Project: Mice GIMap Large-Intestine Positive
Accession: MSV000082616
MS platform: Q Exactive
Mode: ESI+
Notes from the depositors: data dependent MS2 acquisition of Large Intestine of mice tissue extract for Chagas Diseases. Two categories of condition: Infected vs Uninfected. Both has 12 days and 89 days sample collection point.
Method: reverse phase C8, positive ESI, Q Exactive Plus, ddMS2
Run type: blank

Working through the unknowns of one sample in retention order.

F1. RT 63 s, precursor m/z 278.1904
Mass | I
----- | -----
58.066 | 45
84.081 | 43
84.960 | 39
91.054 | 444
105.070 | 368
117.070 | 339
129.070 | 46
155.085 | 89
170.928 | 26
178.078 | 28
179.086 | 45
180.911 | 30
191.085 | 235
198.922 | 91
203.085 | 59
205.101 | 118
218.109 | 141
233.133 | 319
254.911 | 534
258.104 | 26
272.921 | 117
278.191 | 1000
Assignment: Ion formula C20H24N+; adduct and structure open. Class: Dibenzocycloheptenes.
Peaks: 278.191: precursor; 233.133: C18H17+ loss of C2H7N; 218.109: C17H14+•; 205.101: C16H13+ loss of C4H11N; 191.085: C15H11+ loss of C5H13N; 179.086: C14H11+ loss of C6H13N; 155.085: C12H11+; 129.070: C10H9+; 117.070: C9H9+; 105.070: C8H9+; 91.054: C7H7+; 84.081: C5H10N+; 58.066: C3H8N+

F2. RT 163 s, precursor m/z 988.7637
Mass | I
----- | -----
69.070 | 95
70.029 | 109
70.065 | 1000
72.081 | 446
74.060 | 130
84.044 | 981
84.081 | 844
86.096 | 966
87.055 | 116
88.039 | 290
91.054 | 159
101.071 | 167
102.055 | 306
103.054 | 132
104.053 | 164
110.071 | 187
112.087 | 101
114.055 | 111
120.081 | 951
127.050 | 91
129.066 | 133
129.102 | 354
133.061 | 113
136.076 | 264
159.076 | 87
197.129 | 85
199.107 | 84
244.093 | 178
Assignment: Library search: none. No confident formula. By mass alone: 159.076 C6H11N2O3+, 136.076 C8H10NO+, 129.102 C6H13N2O+, 129.066 C5H9N2O2+, 127.050 C5H7N2O2+, 120.081 C8H10N+, 114.055 C5H8NO2+, 112.087 C5H10N3+, 110.071 C5H8N3+, 103.054 C8H7+, 102.055 C4H8NO2+, 101.071 C4H9N2O+, 91.054 C7H7+, 88.039 C3H6NO2+, 87.055 C3H7N2O+, 86.096 C5H12N+, 84.081 C5H10N+, 84.044 C4H6NO+, 74.060 C3H8NO+, 72.081 C4H10N+, 70.065 C4H8N+, 70.029 C3H4NO+, 69.070 C5H9+. Commonly read as 136.076 (tyrosine immonium), 120.081 (phenylalanine immonium), 110.071 (histidine immonium), though other structures fit.

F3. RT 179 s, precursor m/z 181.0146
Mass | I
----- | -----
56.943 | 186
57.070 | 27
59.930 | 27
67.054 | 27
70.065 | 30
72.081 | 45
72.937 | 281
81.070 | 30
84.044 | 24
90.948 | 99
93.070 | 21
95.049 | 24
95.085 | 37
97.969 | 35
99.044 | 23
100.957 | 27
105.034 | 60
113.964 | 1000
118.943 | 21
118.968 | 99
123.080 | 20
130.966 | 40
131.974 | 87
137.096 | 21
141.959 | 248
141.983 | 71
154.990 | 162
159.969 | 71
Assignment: Likely inorganic or metal-containing ion.

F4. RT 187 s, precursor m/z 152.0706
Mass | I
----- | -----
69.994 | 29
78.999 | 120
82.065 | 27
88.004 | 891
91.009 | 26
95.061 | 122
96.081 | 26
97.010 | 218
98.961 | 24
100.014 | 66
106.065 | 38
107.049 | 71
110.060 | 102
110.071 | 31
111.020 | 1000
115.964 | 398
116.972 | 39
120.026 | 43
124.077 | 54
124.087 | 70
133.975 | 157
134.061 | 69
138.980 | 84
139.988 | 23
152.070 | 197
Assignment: Ion formula C8H10NO2+; adduct and structure open. Much of the strong signal is not assigned to this ion.

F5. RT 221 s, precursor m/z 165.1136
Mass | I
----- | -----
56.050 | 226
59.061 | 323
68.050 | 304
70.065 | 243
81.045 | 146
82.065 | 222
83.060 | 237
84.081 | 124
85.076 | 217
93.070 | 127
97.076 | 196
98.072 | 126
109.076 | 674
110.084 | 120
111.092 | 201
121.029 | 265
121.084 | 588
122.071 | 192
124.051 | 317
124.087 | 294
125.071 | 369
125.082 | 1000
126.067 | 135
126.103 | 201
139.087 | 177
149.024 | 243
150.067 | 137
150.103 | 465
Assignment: Tentative composition C8H13N4+.
Ranked candidates for C8H12N4 [M+H]+: Azobisisobutyronitrile, CC(C)(C#N)N=NC(C)(C)C#N, p=11%; something else, p=89%
Peaks: 126.103: C6H12N3+ loss of C2HN; 125.082: C5H9N4+ loss of C3H4; 124.087: C6H10N3+ loss of C2H3N; 122.071: C6H8N3+ loss of C2H5N; 111.092: C6H11N2+ loss of C2H2N2; 109.076: C6H9N2+ loss of C2H4N2; 98.072: C4H8N3+ loss of C4H5N; 97.076: C5H9N2+ loss of C3H4N2; 85.076: C4H9N2+ loss of C4H4N2; 84.081: C5H10N+ loss of C3H3N3; 83.060: C4H7N2+ loss of C4H6N2; 82.065: C5H8N+ loss of C3H5N3; 81.045: C4H5N2+ loss of C4H8N2; 70.065: C4H8N+ loss of C4H5N3; 68.050: C4H6N+ loss of C4H7N3; 59.061: C2H7N2+; 56.050: C3H6N+

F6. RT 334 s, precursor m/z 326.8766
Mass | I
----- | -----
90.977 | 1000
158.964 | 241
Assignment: Reads as salt cluster ion (C2H6O6Cl2Na4K+).

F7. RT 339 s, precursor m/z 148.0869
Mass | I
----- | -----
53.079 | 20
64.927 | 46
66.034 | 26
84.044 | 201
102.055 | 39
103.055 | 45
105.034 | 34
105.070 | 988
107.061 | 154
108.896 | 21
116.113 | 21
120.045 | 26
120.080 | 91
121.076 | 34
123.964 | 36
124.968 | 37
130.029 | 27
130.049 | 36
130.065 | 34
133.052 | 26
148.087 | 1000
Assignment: Ion formula C8H10N3+; adduct and structure open. May be an in-source fragment.

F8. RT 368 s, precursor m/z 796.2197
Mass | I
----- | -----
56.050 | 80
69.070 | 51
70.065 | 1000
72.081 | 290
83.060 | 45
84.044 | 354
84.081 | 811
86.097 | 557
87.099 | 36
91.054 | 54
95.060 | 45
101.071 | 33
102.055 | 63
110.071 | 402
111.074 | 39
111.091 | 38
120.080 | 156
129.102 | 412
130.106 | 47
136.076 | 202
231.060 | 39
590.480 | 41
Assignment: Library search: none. No confident formula. By mass alone: 136.076 C8H10NO+, 129.102 C6H13N2O+, 120.080 C8H10N+, 110.071 C5H8N3+, 102.055 C4H8NO2+, 91.054 C7H7+, 86.097 C5H12N+, 84.081 C5H10N+, 84.044 C4H6NO+, 72.081 C4H10N+, 70.065 C4H8N+, 69.070 C5H9+, 56.050 C3H6N+. Commonly read as 136.076 (tyrosine immonium), 120.080 (phenylalanine immonium), 110.071 (histidine immonium), though other structures fit.

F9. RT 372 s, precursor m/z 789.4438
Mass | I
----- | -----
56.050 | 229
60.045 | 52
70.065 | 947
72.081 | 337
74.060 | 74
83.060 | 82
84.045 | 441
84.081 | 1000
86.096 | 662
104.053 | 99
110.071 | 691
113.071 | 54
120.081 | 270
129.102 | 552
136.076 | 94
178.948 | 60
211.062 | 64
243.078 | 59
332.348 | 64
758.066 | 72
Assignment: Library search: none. No confident formula. By mass alone: 136.076 C8H10NO+, 129.102 C6H13N2O+, 120.081 C8H10N+, 113.071 C5H9N2O+, 110.071 C5H8N3+, 86.096 C5H12N+, 84.081 C5H10N+, 84.045 C4H6NO+, 83.060 C4H7N2+, 74.060 C3H8NO+, 72.081 C4H10N+, 70.065 C4H8N+, 60.045 C2H6NO+, 56.050 C3H6N+. Commonly read as 120.081 (phenylalanine immonium), 110.071 (histidine immonium), 86.096 (leucine or isoleucine immonium), though other structures fit.

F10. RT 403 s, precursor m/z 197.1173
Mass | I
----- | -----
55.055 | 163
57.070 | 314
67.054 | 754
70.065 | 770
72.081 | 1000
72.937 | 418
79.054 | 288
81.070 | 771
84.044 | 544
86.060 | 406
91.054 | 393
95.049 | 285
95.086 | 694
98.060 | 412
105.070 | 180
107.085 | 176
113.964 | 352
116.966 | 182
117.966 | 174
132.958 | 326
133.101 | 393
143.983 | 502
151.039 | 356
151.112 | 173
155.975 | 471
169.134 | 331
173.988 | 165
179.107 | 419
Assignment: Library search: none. No confident formula. Losses from the precursor: H2O to 179.107, CH2O2 to 151.112, CH2O2 + H2O to 133.101. By mass alone: 151.112 C10H15O+, 133.101 C10H13+, 107.085 C8H11+, 105.070 C8H9+, 95.086 C7H11+, 95.049 C6H7O+, 91.054 C7H7+, 81.070 C6H9+, 79.054 C6H7+, 72.081 C4H10N+, 67.054 C5H7+, 57.070 C4H9+, 55.055 C4H7+. Commonly read as 91.054 (benzyl or tropylium), though other structures fit.

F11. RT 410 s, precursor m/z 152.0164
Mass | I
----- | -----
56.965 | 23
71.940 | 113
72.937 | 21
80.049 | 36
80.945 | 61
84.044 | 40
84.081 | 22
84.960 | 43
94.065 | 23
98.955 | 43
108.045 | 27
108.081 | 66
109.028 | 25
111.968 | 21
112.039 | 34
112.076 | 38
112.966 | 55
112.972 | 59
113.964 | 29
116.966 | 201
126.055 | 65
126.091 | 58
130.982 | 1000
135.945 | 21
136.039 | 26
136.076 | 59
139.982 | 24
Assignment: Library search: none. No confident formula.

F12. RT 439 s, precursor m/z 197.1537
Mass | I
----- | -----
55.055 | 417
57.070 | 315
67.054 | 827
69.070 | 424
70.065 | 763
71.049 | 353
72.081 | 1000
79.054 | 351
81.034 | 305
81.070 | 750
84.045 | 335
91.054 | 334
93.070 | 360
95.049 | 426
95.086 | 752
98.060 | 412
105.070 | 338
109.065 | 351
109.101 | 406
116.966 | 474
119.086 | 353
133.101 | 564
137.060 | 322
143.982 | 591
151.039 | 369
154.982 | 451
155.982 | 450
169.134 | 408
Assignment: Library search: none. No confident formula. By mass alone: 169.134 C9H17N2O+, 109.101 C8H13+, 109.065 C7H9O+, 95.086 C7H11+, 95.049 C6H7O+, 93.070 C7H9+, 81.070 C6H9+, 81.034 C5H5O+, 79.054 C6H7+, 71.049 C4H7O+, 69.070 C5H9+, 67.054 C5H7+, 57.070 C4H9+, 55.055 C4H7+.
